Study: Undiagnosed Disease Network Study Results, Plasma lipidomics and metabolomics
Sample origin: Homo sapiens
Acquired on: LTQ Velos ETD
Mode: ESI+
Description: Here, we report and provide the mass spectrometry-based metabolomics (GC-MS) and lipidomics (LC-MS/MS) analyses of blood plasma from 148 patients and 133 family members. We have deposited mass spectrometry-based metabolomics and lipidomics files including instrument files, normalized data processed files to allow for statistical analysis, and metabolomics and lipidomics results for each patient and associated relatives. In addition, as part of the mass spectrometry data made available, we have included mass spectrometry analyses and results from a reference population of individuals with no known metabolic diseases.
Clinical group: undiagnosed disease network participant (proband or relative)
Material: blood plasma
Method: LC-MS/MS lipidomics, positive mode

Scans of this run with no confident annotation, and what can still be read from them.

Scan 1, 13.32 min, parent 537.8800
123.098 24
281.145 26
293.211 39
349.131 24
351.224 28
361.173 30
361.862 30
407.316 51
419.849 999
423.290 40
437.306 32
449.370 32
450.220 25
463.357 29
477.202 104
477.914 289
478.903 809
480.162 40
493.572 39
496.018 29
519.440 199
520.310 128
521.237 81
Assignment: Reads as inorganic or metal-containing ion. This scan alone may not settle the call. Estimated probability 0.78.

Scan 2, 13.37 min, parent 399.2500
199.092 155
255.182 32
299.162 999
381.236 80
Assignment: [M+H]+ of C18H39O7P; best candidate, uncertain: Tri(butoxyethyl)phosphate, CCCCOCCOP(=O)(OCCOCCCC)OCCOCCCC. Estimated probability 0.55.
Fragment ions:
299.162 C12H28O6P+ (C6H12O lost)
Chance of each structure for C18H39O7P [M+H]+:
Tri(butoxyethyl)phosphate, CCCCOCCOP(=O)(OCCOCCCC)OCCOCCCC: 0.55
something else: 0.45

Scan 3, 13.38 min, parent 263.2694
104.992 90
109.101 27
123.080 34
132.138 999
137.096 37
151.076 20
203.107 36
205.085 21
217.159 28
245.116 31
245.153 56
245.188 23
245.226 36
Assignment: Tentative composition C14H35N2O2+. Estimated probability 0.74.
Fragment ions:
132.138 C7H18NO+ (C7H17NO lost)

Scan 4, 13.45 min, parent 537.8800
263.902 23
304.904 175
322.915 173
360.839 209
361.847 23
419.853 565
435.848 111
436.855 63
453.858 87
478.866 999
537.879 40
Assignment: Reads as inorganic or metal-containing ion. Estimated probability 0.80.

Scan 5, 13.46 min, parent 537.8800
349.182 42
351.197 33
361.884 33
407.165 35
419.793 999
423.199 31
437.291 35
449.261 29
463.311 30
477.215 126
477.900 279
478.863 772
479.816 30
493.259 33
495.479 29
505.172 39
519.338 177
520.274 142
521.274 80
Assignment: Reads as inorganic or metal-containing ion. This scan alone may not settle the call. Estimated probability 0.78.

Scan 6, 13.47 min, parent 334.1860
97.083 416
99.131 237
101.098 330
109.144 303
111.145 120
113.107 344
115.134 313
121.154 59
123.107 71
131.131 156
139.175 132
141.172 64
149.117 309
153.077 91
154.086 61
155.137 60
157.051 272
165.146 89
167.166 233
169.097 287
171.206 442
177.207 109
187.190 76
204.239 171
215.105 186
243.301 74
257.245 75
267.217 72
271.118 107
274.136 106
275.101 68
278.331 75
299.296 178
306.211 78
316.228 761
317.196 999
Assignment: Small ions: 154.086 C8H12NO2+, 153.077 C6H9N4O+, 149.117 C7H17O3+, 113.107 C6H13N2+. No formula scored well. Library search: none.

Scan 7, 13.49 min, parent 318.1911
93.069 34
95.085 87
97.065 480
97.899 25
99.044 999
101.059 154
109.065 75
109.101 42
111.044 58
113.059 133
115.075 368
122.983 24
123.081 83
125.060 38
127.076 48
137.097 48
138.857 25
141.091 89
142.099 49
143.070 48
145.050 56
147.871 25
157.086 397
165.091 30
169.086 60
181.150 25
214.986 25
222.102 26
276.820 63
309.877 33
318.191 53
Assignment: Likely formula C15H24O6 ([M+NH4]+, ion C15H28NO6+). Estimated probability 0.87.
Fragment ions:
95.085 C7H11+
97.065 C6H9O+
99.044 C5H7O2+
101.059 C5H9O2+
109.065 C7H9O+
109.101 C8H13+
111.044 C6H7O2+
113.059 C6H9O2+
115.075 C6H11O2+
123.081 C8H11O+ (C7H17NO5 lost)
127.076 C7H11O2+ (C8H17NO4 lost)
141.091 C8H13O2+ (C7H15NO4 lost)
143.070 C7H11O3+ (C8H17NO3 lost)
145.050 C6H9O4+ (C9H19NO2 lost)
157.086 C8H13O3+ (C7H15NO3 lost)
169.086 C9H13O3+ (C6H15NO3 lost)
318.191 precursor
Chance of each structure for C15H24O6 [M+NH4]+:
CC=COC1C(C2COC(C)(C)O2)OC2OC(C)(C)OC21: 0.11
something else: 0.89

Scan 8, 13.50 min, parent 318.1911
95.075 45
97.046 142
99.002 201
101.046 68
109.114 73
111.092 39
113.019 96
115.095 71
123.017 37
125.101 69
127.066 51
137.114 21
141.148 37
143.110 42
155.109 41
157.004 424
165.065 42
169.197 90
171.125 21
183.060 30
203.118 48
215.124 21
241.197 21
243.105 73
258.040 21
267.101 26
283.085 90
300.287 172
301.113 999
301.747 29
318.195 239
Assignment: The ion is C15H28NO6+. This scan alone may not settle the call. Some main peaks are unassigned, so the spectrum may be mixed.

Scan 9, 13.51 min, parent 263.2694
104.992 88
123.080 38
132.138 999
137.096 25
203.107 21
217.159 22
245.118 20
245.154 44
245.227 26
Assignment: Tentative composition C14H35N2O2+. Estimated probability 0.74.
Fragment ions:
132.138 C7H18NO+ (C7H17NO lost)

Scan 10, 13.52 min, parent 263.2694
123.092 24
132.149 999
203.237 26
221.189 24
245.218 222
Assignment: Tentative composition C14H35N2O2+. This scan alone may not settle the call. Some main peaks are unassigned, so the spectrum may be mixed.

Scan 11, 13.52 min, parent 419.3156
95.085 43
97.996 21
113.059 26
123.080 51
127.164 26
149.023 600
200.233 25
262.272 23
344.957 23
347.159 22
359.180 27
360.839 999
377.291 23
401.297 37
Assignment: Likely formula C26H42O4 ([M+H]+, ion C26H43O4+).

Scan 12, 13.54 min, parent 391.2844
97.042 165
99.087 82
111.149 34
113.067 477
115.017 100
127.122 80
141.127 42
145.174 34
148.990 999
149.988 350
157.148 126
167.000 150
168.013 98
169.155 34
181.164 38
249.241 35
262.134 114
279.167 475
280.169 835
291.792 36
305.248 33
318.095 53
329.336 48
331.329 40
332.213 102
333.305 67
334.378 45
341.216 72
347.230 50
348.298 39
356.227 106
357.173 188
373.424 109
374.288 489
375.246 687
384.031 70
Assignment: Tentative composition C24H39O4+. This scan alone may not settle the call. Some main peaks are unassigned, so the spectrum may be mixed.

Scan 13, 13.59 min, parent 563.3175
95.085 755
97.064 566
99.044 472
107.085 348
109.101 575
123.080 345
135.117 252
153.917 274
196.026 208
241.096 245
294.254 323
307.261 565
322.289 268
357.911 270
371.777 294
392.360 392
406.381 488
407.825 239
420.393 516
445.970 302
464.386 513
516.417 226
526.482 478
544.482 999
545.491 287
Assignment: Small ions: 135.117 C10H15+, 109.101 C8H13+, 107.085 C8H11+, 99.044 C5H7O2+, 95.085 C7H11+. No formula scored well. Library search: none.

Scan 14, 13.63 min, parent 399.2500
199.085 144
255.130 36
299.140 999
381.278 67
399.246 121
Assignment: The ion is C18H40O7P+. This scan alone may not settle the call. Some main peaks are unassigned, so the spectrum may be mixed.

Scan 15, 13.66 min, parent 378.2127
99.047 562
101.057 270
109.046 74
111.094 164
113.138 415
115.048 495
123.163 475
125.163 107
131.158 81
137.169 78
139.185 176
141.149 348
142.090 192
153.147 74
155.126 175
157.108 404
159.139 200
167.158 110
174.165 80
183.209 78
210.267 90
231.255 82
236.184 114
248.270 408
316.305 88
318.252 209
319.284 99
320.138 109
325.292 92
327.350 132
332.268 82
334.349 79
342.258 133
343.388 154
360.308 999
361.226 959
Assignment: Tentative composition C17H32NO8+. This scan alone may not settle the call.

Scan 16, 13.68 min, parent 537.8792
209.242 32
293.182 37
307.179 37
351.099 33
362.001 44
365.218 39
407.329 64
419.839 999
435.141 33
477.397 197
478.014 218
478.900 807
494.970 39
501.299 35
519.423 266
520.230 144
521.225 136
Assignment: Reads as inorganic or metal-containing ion. This scan alone may not settle the call. Estimated probability 0.78.
